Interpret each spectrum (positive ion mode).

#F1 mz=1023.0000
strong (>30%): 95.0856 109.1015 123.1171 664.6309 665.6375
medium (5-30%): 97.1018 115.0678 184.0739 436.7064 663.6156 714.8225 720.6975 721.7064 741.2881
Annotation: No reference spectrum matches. No confident formula. Low-mass fragments fit 123.1171 C9H15+, 109.1015 C8H13+, 97.1018 C7H13+, 95.0856 C7H11+. Elutes at 4534 s.

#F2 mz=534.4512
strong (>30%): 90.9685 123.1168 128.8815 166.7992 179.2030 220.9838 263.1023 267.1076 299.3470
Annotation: Tentative composition C33H60NO4+. A better scan would help confirm this. Elutes at 4537 s.

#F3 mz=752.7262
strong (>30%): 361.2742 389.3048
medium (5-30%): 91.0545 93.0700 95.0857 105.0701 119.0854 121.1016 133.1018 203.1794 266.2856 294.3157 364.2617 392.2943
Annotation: Tentative composition C51H94NO2+. Elutes at 4548 s.

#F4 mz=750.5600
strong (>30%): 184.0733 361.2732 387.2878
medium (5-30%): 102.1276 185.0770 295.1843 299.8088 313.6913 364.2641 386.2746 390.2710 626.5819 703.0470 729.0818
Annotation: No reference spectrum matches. No confident formula. Low-mass fragments fit 102.1276 C6H16N+. Elutes at 4550 s.

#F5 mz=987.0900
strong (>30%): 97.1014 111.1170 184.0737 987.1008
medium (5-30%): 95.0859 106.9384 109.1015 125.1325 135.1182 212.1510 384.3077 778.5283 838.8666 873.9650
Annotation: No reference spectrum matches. No confident formula. Low-mass fragments fit 135.1182 C10H15+, 125.1325 C9H17+, 111.1170 C8H15+, 109.1015 C8H13+, 97.1014 C7H13+, 95.0859 C7H11+. Elutes at 4560 s.

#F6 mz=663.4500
strong (>30%): 495.2660 [C30H40O4P+ (loss of C12H24)] 551.3280 [C34H48O4P+ (loss of C8H16)] 607.3907 [C38H56O4P+ (loss of C4H8)]
medium (5-30%): 356.3884 663.4520 [C42H64O4P+ (precursor)]
weak (<5%): 340.3934 439.2033
Annotation: Tentatively Tris(2,4-di-tert-butylphenyl)phosphate, CC(C)(C)c1ccc(OP(=O)(Oc2ccc(C(C)(C)C)cc2C(C)(C)C)Oc2ccc(C(C)(C)C)cc2C(C)(C)C)c(C(C)(C)C)c1 or a related isomer (C42H63O4P, [M+H]+). Elutes at 4564 s.
Ranked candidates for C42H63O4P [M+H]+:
  Tris(2,4-di-tert-butylphenyl)phosphate, CC(C)(C)c1ccc(OP(=O)(Oc2ccc(C(C)(C)C)cc2C(C)(C)C)Oc2ccc(C(C)(C)C)cc2C(C)(C)C)c(C(C)(C)C)c1, p=49%
  other, p=51%

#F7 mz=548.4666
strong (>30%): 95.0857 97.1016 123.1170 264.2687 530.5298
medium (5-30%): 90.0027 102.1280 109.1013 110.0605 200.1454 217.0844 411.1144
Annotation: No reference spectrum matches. No confident formula. Low-mass fragments fit 123.1170 C9H15+, 109.1013 C8H13+, 102.1280 C6H16N+, 97.1016 C7H13+, 95.0857 C7H11+. Elutes at 4573 s.

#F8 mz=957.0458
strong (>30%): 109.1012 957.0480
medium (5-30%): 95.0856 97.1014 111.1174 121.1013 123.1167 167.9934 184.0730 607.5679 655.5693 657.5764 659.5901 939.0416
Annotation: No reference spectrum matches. No confident formula. Losses from the precursor: H2O to 939.0416. Low-mass fragments fit 123.1167 C9H15+, 121.1013 C9H13+, 111.1174 C8H15+, 109.1012 C8H13+, 97.1014 C7H13+, 95.0856 C7H11+. Elutes at 4575 s.

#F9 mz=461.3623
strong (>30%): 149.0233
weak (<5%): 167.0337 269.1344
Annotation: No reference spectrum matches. Formula candidates: C29H49O4+ (47% of fragment height). Elutes at 4587 s.

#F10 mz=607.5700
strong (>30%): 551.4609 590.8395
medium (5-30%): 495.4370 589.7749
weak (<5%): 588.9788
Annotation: Ion formula C39H75O4+; adduct and structure open. A better scan would help confirm this. Elutes at 4595 s.

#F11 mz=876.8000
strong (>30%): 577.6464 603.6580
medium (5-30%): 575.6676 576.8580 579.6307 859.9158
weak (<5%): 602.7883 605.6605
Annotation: Ion formula C55H106NO6+; adduct and structure open. A better scan would help confirm this. Elutes at 4599 s.

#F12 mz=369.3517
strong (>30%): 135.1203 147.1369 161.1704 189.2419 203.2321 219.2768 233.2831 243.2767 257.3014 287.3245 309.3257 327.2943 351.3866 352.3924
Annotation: Ion formula C27H45+; adduct and structure open. A better scan would help confirm this. Some main peaks are unassigned, so the spectrum may be mixed. Elutes at 4608 s.

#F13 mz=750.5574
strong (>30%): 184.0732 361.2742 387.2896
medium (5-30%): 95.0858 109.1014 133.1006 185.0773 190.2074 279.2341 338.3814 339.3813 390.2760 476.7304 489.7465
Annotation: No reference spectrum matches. No confident formula. Low-mass fragments fit 109.1014 C8H13+, 95.0858 C7H11+. Elutes at 4612 s.

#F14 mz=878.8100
strong (>30%): 577.5176 [C37H69O4+] 578.5219 579.5299 605.5469 [C39H73O4+]
medium (5-30%): 95.0856 [C7H11+] 97.1012 [C7H13+] 109.1012 [C8H13+] 121.1012 [C9H13+] 123.1168 [C9H15+] 135.1166 [C10H15+] 184.0732 239.2368 [C16H31O+] 265.2524 [C18H33O+] 604.5367
Annotation: Ion formula C55H108NO6+; adduct and structure open. Class: Glycerolipids. Elutes at 4622 s.

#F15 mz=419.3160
strong (>30%): 149.0232 [C8H5O3+] 360.8395
medium (5-30%): 123.0807 [C8H11O+] 123.1164 [C9H15+] 149.1335 [C11H17+]
weak (<5%): 95.0860 [C7H11+] 104.1040 109.1019 [C8H13+] 121.1004 [C9H13+] 135.8275 145.8285 206.1380 293.2171 413.9466
Annotation: C26H43O4+; most likely C26H42O4 as [M+H]+. No structure assigned. Elutes at 4628 s.
Ranked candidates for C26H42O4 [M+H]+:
  Diisononyl phthalate, CC(C)CCCCCCOC(=O)c1ccccc1C(=O)OCCCCCCC(C)C, p=30%
  Octyl decyl phthalate, CCCCCCCCCCOC(=O)c1ccccc1C(=O)OCCCCCCCC, p=4%
  other, p=66%

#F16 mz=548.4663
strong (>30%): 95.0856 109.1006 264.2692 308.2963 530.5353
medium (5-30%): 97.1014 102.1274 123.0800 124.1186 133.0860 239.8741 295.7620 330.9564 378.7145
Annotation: Tentative composition C34H62NO4+. Elutes at 4635 s.

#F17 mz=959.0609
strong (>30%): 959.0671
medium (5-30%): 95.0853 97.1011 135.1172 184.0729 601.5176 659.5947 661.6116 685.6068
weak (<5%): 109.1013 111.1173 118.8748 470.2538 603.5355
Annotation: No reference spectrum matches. No confident formula. Low-mass fragments fit 135.1172 C10H15+, 111.1173 C8H15+, 109.1013 C8H13+, 97.1011 C7H13+, 95.0853 C7H11+. Elutes at 4644 s.

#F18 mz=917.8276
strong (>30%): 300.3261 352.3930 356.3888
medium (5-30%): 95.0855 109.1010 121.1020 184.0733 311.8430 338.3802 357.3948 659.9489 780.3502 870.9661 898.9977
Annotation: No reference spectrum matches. No confident formula. Low-mass fragments fit 121.1020 C9H13+, 109.1010 C8H13+, 95.0855 C7H11+. Elutes at 4646 s.

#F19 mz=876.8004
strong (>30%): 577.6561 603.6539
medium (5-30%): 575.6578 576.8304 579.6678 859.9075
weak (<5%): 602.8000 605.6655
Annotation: Ion formula C55H106NO6+; adduct and structure open. A better scan would help confirm this. Elutes at 4663 s.

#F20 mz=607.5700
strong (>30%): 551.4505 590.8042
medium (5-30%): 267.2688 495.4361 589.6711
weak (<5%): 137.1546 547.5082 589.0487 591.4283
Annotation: Ion formula C39H75O4+; adduct and structure open. A better scan would help confirm this. Elutes at 4665 s.

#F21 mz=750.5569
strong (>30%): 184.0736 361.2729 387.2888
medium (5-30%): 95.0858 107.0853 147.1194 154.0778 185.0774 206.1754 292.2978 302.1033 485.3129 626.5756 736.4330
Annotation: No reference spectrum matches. No confident formula. Low-mass fragments fit 107.0853 C8H11+, 95.0858 C7H11+. Elutes at 4674 s.

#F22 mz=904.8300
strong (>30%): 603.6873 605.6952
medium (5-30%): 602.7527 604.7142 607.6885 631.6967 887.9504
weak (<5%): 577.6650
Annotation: Ion formula C57H110NO6+; adduct and structure open. A better scan would help confirm this. Elutes at 4684 s.

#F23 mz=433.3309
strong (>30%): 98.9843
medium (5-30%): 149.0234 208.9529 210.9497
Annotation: Tentative composition C27H45O4+. A better scan would help confirm this. Some main peaks are unassigned, so the spectrum may be mixed. Elutes at 4685 s.

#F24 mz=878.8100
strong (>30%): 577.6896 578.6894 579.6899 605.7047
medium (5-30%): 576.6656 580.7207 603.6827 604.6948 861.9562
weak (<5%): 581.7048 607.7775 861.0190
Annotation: Ion formula C55H108NO6+; adduct and structure open. A better scan would help confirm this. Elutes at 4687 s.

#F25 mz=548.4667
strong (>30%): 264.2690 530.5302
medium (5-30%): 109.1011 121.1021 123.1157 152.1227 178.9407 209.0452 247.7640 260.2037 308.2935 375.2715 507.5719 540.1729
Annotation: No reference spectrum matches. No confident formula. Low-mass fragments fit 121.1021 C9H13+, 109.1011 C8H13+. Elutes at 4697 s.

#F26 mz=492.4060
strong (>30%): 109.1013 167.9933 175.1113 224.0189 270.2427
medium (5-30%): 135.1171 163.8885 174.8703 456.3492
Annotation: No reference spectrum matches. No confident formula. Low-mass fragments fit 135.1171 C10H15+, 109.1013 C8H13+. Elutes at 4724 s.

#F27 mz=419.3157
strong (>30%): 149.0235 [C8H5O3+] 360.8395
medium (5-30%): 109.1013 [C8H13+] 123.0419 123.1172 [C9H15+] 137.0569 197.0776 419.3148 [C26H43O4+ (precursor)]
weak (<5%): 178.0187 237.1878 271.1135 282.2509 283.0467 292.2969
Annotation: C26H43O4+; most likely C26H42O4 as [M+H]+. No structure assigned. Class: Benzene and substituted derivatives. Elutes at 4725 s.
Ranked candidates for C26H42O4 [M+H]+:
  Diisononyl phthalate, CC(C)CCCCCCOC(=O)c1ccccc1C(=O)OCCCCCCC(C)C, p=30%
  other, p=70%

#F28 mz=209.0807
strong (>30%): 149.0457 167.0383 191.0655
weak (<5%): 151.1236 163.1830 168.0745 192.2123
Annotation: Ion formula C11H13O4+; adduct and structure open. A better scan would help confirm this. Some main peaks are unassigned, so the spectrum may be mixed. Elutes at 4732 s.

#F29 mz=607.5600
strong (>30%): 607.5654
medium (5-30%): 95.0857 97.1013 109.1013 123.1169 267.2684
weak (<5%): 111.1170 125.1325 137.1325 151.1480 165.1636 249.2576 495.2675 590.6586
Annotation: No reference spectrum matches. Formula candidates: C39H75O4+ (90% of fragment height). Low-mass fragments fit 151.1480 C11H19+, 137.1325 C10H17+, 125.1325 C9H17+, 123.1169 C9H15+, 111.1170 C8H15+, 109.1013 C8H13+, 97.1013 C7H13+, 95.0857 C7H11+. Elutes at 4735 s.

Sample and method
Organism: Mus musculus; MERS coronavirus
Acquired on: LTQ Orbitrap Velos
Study design: Lipidomics of lungs from hDPP4 transgenic mice infected with mouse-adapted icMERS-CoV at two doses, compared with mock-infected controls, sampled on days 2, 4 and 7. The study is part of a multi-omics compendium of host responses to viral infection.
Sample metadata: treatment: icMERS-CoV MA1 infection, 5x10^4 pfu; dose: 5x10^4 pfu; method: lipidomics LC-MS/MS positive mode, LTQ Orbitrap Velos, HSS T3; time: day 2; material: lung; strain: C57BL/6J-hDPP4
Dataset: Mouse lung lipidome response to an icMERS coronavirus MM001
